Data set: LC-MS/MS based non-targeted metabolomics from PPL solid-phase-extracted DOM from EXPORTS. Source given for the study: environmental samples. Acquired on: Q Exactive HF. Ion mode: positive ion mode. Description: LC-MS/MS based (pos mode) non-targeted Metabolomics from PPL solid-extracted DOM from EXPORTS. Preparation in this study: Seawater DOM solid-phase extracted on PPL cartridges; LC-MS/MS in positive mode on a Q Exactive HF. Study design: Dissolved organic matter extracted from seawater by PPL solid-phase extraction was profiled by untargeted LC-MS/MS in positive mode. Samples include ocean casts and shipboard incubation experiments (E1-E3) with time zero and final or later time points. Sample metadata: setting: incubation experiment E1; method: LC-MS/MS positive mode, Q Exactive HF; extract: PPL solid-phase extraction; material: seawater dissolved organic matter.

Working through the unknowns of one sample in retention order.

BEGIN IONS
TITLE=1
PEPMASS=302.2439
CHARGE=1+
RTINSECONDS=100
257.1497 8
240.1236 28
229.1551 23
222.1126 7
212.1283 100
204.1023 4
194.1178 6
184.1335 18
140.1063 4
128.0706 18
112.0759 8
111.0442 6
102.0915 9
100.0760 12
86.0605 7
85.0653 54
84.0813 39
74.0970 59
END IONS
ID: Composition C15H32N3O3+; not identified further. This ion alone may not settle the call. (p = 0.92).
Peak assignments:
74.0970 C4H12N+
84.0813 C5H10N+
85.0653 C5H9O+
86.0605 C4H8NO+
100.0760 C5H10NO+
102.0915 C5H12NO+
111.0442 C6H7O2+
112.0759 C6H10NO+
128.0706 C6H10NO2+
184.1335 C10H18NO2+
229.1551 C11H21N2O3+ (C4H11N lost)

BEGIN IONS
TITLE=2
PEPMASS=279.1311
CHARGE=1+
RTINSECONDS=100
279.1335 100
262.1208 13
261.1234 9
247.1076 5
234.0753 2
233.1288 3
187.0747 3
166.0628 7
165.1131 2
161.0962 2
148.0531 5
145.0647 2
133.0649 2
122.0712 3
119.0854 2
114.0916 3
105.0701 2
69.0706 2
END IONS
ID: Fragments with one fitting formula: 122.0712 C6H8N3+, 119.0854 C9H11+, 114.0916 C6H12NO+, 105.0701 C8H9+, 69.0706 C5H9+.

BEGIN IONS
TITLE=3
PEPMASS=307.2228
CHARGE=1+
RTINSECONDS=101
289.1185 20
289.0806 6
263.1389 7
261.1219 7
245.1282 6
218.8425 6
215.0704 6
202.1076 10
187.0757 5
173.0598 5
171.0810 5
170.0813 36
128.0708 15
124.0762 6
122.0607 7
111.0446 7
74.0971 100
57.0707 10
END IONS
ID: Tentative formulas, best first: C14H31N2O5+ (score 0.09, explains 33%). Fragments with one fitting formula: 74.0971 C4H12N+.

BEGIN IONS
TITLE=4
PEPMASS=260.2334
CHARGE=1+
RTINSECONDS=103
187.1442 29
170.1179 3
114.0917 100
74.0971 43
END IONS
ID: Tentative formulas, best first: C13H30N3O2+ (score 0.78, explains 84%). The first would be C13H29N3O2 as [M+H]+. Under C13H30N3O2+: peaks explained: 187.1442 C9H19N2O2+, 114.0917 C6H12NO+, 74.0971 C4H12N+.

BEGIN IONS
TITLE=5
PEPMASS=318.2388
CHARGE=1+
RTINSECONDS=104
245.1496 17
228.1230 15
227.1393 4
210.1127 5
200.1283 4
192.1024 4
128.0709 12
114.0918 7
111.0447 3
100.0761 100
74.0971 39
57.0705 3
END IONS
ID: Ion C15H32N3O4+, likely [M+NH4]+ of C15H28N2O4; structure open. This scan alone may not settle the call. (p = 0.80).
Peak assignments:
74.0971 C4H12N+
100.0761 C5H10NO+
114.0918 C6H12NO+
128.0709 C6H10NO2+
245.1496 C11H21N2O4+ (C4H11N lost)

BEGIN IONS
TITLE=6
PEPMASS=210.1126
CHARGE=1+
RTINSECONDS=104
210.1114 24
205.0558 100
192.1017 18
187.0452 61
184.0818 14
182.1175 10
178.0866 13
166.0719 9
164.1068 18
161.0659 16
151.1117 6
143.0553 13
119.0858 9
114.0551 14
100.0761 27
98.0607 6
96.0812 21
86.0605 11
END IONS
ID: Ion formula probably C11H16NO3+. Much of the strong signal is not assigned to this ion.

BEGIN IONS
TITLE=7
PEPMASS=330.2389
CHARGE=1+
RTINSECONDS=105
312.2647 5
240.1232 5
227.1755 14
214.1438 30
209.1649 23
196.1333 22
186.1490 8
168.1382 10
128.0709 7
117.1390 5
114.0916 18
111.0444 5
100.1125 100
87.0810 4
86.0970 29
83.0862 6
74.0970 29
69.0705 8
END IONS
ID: Ion formula probably C16H32N3O4+. (p = 0.67).
Peak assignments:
69.0705 C5H9+
74.0970 C4H12N+
83.0862 C6H11+
86.0970 C5H12N+
87.0810 C5H11O+
100.1125 C6H14N+
111.0444 C6H7O2+
114.0916 C6H12NO+
117.1390 C6H17N2+
128.0709 C6H10NO2+
168.1382 C10H18NO+
186.1490 C10H20NO2+
196.1333 C11H18NO2+
209.1649 C12H21N2O+
214.1438 C11H20NO3+
227.1755 C12H23N2O2+

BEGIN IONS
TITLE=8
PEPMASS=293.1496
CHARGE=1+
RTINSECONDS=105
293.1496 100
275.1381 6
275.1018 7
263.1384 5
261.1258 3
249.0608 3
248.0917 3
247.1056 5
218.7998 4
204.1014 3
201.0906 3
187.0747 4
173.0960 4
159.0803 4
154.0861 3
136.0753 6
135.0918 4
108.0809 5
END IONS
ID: Ion formula probably C15H21N2O4+. (p = 0.54).
Peak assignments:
108.0809 C7H10N+
135.0918 C8H11N2+
136.0753 C8H10NO+
154.0861 C8H12NO2+
159.0803 C11H11O+
173.0960 C12H13O+
248.0917 C13H14NO4+ (C2H7N lost)
293.1496 C15H21N2O4+ (precursor)
